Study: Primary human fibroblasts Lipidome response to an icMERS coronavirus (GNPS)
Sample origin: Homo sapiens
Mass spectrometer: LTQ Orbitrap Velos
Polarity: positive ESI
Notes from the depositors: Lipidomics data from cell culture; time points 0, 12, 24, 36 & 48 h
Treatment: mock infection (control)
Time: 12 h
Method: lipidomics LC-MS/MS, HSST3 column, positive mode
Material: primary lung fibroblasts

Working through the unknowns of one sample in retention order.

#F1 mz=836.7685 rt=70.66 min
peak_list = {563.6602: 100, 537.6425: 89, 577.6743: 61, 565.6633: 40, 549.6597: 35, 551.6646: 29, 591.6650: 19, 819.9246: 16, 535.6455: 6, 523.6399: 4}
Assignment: Ion formula C52H102NO6+; adduct and structure open. This scan alone may not settle the call.

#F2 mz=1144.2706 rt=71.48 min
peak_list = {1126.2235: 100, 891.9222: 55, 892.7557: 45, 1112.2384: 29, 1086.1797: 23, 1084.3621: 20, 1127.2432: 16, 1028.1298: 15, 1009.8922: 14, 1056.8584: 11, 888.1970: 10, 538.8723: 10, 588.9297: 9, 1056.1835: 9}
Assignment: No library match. No formula scored well. Precursor loses NH3 to 1127.2432, CH4O to 1112.2384.

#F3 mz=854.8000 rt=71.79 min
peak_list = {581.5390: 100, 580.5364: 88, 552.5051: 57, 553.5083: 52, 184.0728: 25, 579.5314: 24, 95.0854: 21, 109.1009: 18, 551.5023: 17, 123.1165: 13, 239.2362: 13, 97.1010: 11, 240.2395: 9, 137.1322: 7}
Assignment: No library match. No formula scored well. Low-mass fragments fit 137.1322 C10H17+, 123.1165 C9H15+, 109.1009 C8H13+, 97.1010 C7H13+, 95.0854 C7H11+.

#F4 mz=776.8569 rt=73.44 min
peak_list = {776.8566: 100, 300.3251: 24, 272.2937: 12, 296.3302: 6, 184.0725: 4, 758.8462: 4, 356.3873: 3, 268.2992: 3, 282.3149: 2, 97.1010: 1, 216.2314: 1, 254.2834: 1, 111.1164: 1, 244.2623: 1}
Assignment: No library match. No formula scored well. Precursor loses H2O to 758.8462. Low-mass fragments fit 97.1010 C7H13+.

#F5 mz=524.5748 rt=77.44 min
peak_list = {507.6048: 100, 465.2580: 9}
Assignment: Best ion formula, uncertain: C35H74NO+. This scan alone may not settle the call.

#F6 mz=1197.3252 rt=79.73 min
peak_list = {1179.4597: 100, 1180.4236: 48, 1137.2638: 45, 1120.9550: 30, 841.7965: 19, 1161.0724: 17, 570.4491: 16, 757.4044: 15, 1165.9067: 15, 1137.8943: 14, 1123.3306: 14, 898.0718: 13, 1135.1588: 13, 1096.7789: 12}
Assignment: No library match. No formula scored well. Precursor loses C2H2O3 to 1123.3306.

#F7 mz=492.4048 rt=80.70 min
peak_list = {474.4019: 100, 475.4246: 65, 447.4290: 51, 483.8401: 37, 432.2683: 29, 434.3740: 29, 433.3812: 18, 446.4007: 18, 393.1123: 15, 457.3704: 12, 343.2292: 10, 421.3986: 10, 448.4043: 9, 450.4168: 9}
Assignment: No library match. No formula scored well. Precursor loses H2O + NH3 to 457.3704, CH2O2 to 446.4007.

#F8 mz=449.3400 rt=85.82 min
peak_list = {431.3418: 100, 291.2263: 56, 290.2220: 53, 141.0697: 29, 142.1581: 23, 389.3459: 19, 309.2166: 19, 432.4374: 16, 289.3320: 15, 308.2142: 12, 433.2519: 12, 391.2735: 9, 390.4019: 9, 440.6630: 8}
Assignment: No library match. No formula scored well. Low-mass fragments fit 142.1581 C9H20N+, 141.0697 C11H9+.

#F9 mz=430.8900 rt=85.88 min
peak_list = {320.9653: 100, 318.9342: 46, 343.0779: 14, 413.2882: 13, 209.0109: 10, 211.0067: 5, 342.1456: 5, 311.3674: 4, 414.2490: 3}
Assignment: Reads as inorganic or metal-containing ion. This scan alone may not settle the call.

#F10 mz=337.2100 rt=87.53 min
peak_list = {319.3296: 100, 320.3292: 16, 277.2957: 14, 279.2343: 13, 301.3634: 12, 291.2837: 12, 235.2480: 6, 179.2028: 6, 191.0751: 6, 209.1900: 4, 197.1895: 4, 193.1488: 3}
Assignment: Best ion formula, uncertain: C18H29N2O4+. This scan alone may not settle the call. Much of the strong signal is not assigned to this ion.

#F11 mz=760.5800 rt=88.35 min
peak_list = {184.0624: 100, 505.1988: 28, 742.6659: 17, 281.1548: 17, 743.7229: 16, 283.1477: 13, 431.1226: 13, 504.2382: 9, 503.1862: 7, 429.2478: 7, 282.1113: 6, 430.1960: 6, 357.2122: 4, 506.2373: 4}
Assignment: Ion formula C42H83NO8P+; adduct and structure open. This scan alone may not settle the call. Much of the strong signal is not assigned to this ion.
